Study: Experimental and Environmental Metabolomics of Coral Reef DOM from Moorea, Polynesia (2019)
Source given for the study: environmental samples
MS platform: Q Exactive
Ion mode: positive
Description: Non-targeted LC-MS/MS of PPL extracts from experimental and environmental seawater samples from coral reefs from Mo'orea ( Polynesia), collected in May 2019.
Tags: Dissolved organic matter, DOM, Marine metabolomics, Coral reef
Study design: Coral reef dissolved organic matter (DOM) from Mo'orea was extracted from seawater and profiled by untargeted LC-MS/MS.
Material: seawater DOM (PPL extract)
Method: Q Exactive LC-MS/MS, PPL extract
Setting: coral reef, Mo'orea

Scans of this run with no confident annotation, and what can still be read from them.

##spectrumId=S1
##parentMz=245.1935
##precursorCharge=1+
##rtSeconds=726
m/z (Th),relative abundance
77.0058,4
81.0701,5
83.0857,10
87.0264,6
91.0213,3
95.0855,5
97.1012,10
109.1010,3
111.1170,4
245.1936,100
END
C14H29OS+; most likely C14H28OS as [M+H]+. No structure assigned.
Fragment ions: 245.1936 C14H29OS+ precursor | 111.1170 C8H15+ | 109.1010 C8H13+ | 97.1012 C7H13+ | 95.0855 C7H11+ | 91.0213 C3H7OS+ | 87.0264 C4H7S+ | 83.0857 C6H11+ | 81.0701 C6H9+ | 77.0058 C2H5OS+

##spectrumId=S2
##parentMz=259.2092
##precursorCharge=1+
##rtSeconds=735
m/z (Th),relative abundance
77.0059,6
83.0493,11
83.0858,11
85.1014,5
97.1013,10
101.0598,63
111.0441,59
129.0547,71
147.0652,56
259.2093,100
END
Composition C15H31OS+; not identified further. This scan alone may not settle the call. Some main peaks are unassigned, so the spectrum may be mixed.

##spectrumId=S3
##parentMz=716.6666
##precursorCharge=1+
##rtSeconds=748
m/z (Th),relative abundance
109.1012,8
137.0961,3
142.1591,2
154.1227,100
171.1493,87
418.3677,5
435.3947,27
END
Candidate ion formulas, none certain: C45H86N3O3+ (97% of fragment height). Top candidate: [M+H]+ of C45H85N3O3. If C45H86N3O3+: fragments: 435.3947 C27H51N2O2+, 418.3677 C27H48NO2+, 171.1493 C9H19N2O+, 154.1227 C9H16NO+, 109.1012 C8H13+.

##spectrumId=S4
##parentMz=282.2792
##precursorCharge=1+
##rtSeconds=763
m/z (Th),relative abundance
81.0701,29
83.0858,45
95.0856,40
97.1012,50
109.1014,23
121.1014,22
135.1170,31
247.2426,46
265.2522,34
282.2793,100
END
A weak lead: FA 18:1 amide, C18H35NO, [M+H]+.
Fragment ions: 282.2793 C18H36NO+ precursor | 265.2522 C18H33O+ | 247.2426 C18H31+ | 135.1170 C10H15+ | 121.1014 C9H13+ | 109.1014 C8H13+ | 97.1012 C7H13+ | 95.0856 C7H11+ | 83.0858 C6H11+ | 81.0701 C6H9+

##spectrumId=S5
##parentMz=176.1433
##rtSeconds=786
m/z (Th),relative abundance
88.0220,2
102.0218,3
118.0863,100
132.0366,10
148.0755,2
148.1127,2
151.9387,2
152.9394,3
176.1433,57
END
Ion formula probably C12H18N+. Another ion of the same compound would help confirm this. Some main peaks are unassigned, so the spectrum may be mixed.

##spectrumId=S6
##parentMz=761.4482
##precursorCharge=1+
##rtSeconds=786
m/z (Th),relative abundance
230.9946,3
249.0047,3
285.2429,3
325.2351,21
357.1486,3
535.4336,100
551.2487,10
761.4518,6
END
Probably SQDG 28:0, C37H70O12S, as [M+Na]+.
Fragment ions: 761.4518 C37H70NaO12S+ precursor | 551.2487 C23H44NaO11S+ | 535.4336 C31H60NaO5+ | 325.2351 C17H34NaO4+

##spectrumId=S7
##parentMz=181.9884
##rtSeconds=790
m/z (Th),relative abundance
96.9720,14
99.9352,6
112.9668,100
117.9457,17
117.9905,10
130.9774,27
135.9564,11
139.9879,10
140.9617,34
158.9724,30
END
Likely inorganic or metal-containing ion.

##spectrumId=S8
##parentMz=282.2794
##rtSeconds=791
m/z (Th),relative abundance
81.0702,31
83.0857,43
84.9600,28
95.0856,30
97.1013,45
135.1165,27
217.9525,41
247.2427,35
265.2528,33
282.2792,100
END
C18H36NO+; most likely C18H35NO as [M+H]+. No structure assigned.
Fragment ions: 282.2792 C18H36NO+ precursor | 265.2528 C18H33O+ | 247.2427 C18H31+ | 135.1165 C10H15+ | 97.1013 C7H13+ | 95.0856 C7H11+ | 83.0857 C6H11+ | 81.0702 C6H9+

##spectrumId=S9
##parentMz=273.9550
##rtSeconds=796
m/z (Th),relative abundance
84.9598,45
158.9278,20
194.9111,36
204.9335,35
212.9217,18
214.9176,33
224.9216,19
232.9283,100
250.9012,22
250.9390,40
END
Likely inorganic or metal-containing ion.

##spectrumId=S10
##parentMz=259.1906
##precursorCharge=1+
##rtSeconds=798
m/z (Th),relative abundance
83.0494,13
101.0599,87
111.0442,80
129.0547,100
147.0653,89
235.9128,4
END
[M+H]+ of C14H26O4; probably Mono(2-ethylhexyl) adipate, CCCCC(CC)COC(=O)CCCCC(=O)O or a near isomer.
Fragment ions: 147.0653 C6H11O4+ | 129.0547 C6H9O3+ | 111.0442 C6H7O2+ | 101.0599 C5H9O2+ | 83.0494 C5H7O+
Structure candidates for C14H26O4 [M+H]+, most likely first: 31% Mono(2-ethylhexyl) adipate, CCCCC(CC)COC(=O)CCCCC(=O)O | 4% Diisobutyl adipate, CC(C)COC(=O)CCCCC(=O)OCC(C)C | 65% other

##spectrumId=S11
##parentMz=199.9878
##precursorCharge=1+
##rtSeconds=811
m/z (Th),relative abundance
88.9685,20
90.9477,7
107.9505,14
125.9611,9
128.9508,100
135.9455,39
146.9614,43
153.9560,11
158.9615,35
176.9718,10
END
Likely inorganic or metal-containing ion.

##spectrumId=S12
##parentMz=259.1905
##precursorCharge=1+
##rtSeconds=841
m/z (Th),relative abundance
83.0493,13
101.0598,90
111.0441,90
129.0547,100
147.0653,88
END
[M+H]+ of C14H26O4; probably Mono(2-ethylhexyl) adipate, CCCCC(CC)COC(=O)CCCCC(=O)O or a near isomer.
Fragment ions: 147.0653 C6H11O4+ | 129.0547 C6H9O3+ | 111.0441 C6H7O2+ | 101.0598 C5H9O2+ | 83.0493 C5H7O+
Structure candidates for C14H26O4 [M+H]+, most likely first: 31% Mono(2-ethylhexyl) adipate, CCCCC(CC)COC(=O)CCCCC(=O)O | 4% Diisobutyl adipate, CC(C)COC(=O)CCCCC(=O)OCC(C)C | 65% other

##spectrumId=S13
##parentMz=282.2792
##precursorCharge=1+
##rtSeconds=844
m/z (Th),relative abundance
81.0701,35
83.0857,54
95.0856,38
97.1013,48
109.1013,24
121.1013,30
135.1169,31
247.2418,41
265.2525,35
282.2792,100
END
A weak lead: FA 18:1 amide, C18H35NO, [M+H]+.
Fragment ions: 282.2792 C18H36NO+ precursor | 265.2525 C18H33O+ | 247.2418 C18H31+ | 135.1169 C10H15+ | 121.1013 C9H13+ | 109.1013 C8H13+ | 97.1013 C7H13+ | 95.0856 C7H11+ | 83.0857 C6H11+ | 81.0701 C6H9+

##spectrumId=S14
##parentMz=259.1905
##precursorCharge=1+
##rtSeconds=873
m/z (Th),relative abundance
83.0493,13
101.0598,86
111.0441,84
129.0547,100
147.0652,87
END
[M+H]+ of C14H26O4; probably Mono(2-ethylhexyl) adipate, CCCCC(CC)COC(=O)CCCCC(=O)O or a near isomer.
Fragment ions: 147.0652 C6H11O4+ | 129.0547 C6H9O3+ | 111.0441 C6H7O2+ | 101.0598 C5H9O2+ | 83.0493 C5H7O+
Structure candidates for C14H26O4 [M+H]+, most likely first: 31% Mono(2-ethylhexyl) adipate, CCCCC(CC)COC(=O)CCCCC(=O)O | 4% Diisobutyl adipate, CC(C)COC(=O)CCCCC(=O)OCC(C)C | 65% other
